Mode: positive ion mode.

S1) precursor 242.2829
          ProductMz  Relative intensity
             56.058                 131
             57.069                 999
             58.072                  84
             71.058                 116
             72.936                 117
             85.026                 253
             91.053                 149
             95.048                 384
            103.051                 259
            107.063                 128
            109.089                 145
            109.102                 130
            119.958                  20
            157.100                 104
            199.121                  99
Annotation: Composition C16H36N+; not identified further. Much of the strong signal is not assigned to this ion. tR 4.0 min.

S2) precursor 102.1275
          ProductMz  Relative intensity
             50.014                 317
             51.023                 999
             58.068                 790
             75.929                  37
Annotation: Composition C6H16N+; not identified further. tR 4.1 min.

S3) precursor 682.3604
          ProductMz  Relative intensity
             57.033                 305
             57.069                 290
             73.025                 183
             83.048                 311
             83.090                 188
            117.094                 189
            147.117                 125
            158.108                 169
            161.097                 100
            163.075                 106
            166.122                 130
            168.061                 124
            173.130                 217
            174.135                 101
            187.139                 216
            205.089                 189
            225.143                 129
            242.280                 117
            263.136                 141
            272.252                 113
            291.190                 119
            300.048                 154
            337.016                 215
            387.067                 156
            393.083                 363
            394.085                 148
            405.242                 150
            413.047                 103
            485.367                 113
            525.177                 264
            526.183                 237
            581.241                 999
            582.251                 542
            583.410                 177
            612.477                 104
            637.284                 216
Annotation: Small ions: 57.069 C4H9+, 57.033 C3H5O+. No confident formula. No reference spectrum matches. tR 4.2 min.

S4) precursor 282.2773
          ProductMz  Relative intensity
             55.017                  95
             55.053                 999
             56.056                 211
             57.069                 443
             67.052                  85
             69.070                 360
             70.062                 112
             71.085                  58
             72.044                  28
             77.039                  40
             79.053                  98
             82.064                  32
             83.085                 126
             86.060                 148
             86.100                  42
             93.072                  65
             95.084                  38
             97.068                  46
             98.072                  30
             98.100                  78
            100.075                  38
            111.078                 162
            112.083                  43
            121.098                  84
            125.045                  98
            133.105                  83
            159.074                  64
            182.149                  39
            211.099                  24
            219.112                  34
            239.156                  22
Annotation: Ion C18H36NO+, likely [M+H]+ of C18H35NO; structure open. Likely class: Fatty Acyls. tR 4.2 min.
Fragment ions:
- m/z 86.060 C4H8NO+
- m/z 83.085 C6H11+
- m/z 79.053 C6H7+
- m/z 71.085 C5H11+
- m/z 69.070 C5H9+
- m/z 57.069 C4H9+
- m/z 55.053 C4H7+
- m/z 55.017 C3H3O+

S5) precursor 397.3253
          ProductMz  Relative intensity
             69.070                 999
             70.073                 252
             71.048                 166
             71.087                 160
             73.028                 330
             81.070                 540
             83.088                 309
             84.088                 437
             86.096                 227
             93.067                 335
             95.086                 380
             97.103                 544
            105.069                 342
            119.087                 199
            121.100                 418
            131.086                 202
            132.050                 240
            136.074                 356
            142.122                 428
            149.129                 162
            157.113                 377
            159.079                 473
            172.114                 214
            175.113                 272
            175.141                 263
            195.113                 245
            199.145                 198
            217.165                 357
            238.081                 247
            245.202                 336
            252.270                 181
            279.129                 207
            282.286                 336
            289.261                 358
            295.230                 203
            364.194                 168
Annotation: Small ions: 131.086 C10H11+, 95.086 C7H11+, 86.096 C5H12N+, 81.070 C6H9+, 73.028 C3H5O2+, 71.087 C5H11+, 69.070 C5H9+. No confident formula. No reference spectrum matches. tR 4.3 min.

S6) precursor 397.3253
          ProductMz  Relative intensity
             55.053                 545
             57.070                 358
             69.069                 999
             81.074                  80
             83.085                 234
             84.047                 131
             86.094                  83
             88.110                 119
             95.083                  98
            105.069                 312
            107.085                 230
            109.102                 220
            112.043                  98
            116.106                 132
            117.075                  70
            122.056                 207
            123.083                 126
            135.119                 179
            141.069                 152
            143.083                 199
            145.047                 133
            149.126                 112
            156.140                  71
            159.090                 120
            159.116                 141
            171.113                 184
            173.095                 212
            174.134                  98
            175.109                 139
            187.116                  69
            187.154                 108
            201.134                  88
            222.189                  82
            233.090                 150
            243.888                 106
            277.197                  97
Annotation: Small ions: 109.102 C8H13+, 83.085 C6H11+, 69.069 C5H9+, 57.070 C4H9+, 55.053 C4H7+. No confident formula. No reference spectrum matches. tR 4.3 min.

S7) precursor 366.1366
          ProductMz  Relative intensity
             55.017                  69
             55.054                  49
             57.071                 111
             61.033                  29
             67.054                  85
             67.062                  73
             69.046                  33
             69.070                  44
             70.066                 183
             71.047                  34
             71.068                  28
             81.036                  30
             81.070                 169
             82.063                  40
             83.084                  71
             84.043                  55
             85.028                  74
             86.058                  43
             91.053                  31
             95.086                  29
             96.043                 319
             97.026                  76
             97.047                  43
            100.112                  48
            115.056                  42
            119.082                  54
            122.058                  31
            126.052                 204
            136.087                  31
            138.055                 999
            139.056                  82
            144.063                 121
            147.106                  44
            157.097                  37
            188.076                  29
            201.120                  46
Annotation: Ion C14H24NO10+, likely [M+H]+ of C14H23NO10; structure open. Likely class: Organooxygen compounds. tR 4.3 min.
Fragment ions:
- m/z 138.055 C7H8NO2+
- m/z 100.112 C6H14N+
- m/z 96.043 C5H6NO+
- m/z 85.028 C4H5O2+
- m/z 84.043 C4H6NO+
- m/z 83.084 C6H11+
- m/z 81.070 C6H9+
- m/z 70.066 C4H8N+
- m/z 69.070 C5H9+
- m/z 67.054 C5H7+
- m/z 57.071 C4H9+
- m/z 55.054 C4H7+
- m/z 55.017 C3H3O+

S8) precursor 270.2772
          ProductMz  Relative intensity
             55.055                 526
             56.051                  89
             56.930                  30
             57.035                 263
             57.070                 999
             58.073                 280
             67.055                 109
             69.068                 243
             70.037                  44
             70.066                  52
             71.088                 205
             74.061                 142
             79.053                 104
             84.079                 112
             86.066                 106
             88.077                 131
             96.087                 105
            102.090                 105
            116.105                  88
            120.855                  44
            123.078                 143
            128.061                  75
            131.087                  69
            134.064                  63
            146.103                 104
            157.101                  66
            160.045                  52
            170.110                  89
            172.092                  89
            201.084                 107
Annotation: Ion C17H36NO+, likely [M+H]+ of C17H35NO; structure open. tR 4.3 min.
Fragment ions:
- m/z 88.077 C4H10NO+
- m/z 79.053 C6H7+
- m/z 74.061 C3H8NO+
- m/z 70.066 C4H8N+
- m/z 69.068 C5H9+
- m/z 67.055 C5H7+
- m/z 57.070 C4H9+
- m/z 56.051 C3H6N+
- m/z 55.055 C4H7+

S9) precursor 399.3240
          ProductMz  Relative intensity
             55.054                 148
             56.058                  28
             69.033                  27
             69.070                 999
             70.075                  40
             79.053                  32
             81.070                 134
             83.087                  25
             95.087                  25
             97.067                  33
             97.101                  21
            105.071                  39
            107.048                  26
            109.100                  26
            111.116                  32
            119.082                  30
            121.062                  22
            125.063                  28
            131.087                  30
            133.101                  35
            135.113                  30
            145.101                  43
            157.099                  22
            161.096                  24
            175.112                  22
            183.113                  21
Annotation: Tentative composition C27H43O2+. tR 4.4 min.
Fragment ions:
- m/z 145.101 C11H13+
- m/z 81.070 C6H9+
- m/z 69.070 C5H9+
- m/z 55.054 C4H7+

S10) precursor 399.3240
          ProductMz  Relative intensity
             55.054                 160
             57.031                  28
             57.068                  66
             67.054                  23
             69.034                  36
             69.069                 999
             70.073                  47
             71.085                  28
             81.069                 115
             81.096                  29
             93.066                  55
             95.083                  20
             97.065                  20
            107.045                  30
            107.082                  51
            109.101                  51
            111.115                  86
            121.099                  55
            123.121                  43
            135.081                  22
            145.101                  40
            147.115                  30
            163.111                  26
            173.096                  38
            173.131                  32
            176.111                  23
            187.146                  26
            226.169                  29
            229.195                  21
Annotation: Tentative composition C27H43O2+. tR 4.4 min.
Fragment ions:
- m/z 145.101 C11H13+
- m/z 109.101 C8H13+
- m/z 81.069 C6H9+
- m/z 69.069 C5H9+
- m/z 55.054 C4H7+

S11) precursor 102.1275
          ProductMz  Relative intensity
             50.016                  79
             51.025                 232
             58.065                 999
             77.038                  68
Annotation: [M+H]+ of C6H15N, probably Triethylamine, CCN(CC)CC. Likely class: Organonitrogen compounds. tR 4.4 min.
Fragment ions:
- m/z 58.065 C3H8N+
Structure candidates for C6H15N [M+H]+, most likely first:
- Triethylamine, CCN(CC)CC: 0.76
- not listed: 0.24

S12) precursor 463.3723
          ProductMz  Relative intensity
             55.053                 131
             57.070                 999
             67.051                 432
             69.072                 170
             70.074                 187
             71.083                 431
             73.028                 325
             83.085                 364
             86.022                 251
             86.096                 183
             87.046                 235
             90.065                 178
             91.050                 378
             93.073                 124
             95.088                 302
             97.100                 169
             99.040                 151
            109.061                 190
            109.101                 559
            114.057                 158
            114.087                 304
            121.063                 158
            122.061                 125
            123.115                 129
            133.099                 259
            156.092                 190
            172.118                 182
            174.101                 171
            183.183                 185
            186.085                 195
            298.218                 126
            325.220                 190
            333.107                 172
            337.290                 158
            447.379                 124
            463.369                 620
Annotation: Small ions: 97.100 C7H13+, 86.096 C5H12N+, 83.085 C6H11+, 73.028 C3H5O2+, 57.070 C4H9+, 55.053 C4H7+. No confident formula. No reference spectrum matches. tR 4.4 min.

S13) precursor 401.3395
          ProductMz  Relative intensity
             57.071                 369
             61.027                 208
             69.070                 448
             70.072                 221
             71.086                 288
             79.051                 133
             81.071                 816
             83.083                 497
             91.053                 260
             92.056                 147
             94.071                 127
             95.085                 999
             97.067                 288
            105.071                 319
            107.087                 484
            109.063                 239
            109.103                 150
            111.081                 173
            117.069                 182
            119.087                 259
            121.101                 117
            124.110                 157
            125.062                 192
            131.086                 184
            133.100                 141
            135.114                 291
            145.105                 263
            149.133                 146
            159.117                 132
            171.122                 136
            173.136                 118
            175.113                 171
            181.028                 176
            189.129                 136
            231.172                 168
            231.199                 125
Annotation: Composition C27H45O2+; not identified further. tR 4.5 min.

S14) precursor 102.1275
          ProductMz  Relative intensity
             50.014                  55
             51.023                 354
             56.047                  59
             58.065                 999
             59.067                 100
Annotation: [M+H]+ of C6H15N, probably Triethylamine, CCN(CC)CC. Likely class: Organonitrogen compounds. tR 4.5 min.
Fragment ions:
- m/z 58.065 C3H8N+
Structure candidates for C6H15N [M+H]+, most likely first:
- Triethylamine, CCN(CC)CC: 0.76
- not listed: 0.24

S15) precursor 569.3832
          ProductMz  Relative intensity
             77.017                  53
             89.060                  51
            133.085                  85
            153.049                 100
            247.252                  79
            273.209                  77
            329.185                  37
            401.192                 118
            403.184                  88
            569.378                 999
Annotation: Composition C30H58NaO6S+; not identified further. This ion alone may not settle the call. tR 4.9 min.

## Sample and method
Organism listed for the study: Marine sponges, algae and tunicates
Study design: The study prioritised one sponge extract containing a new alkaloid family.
Material: marine sponge n-BuOH extract
Method: UPLC-QTOF MS/MS, Agilent 6545
Extract: n-BuOH partition of EtOH extract
Data set: Marine Specimens Lab
Repository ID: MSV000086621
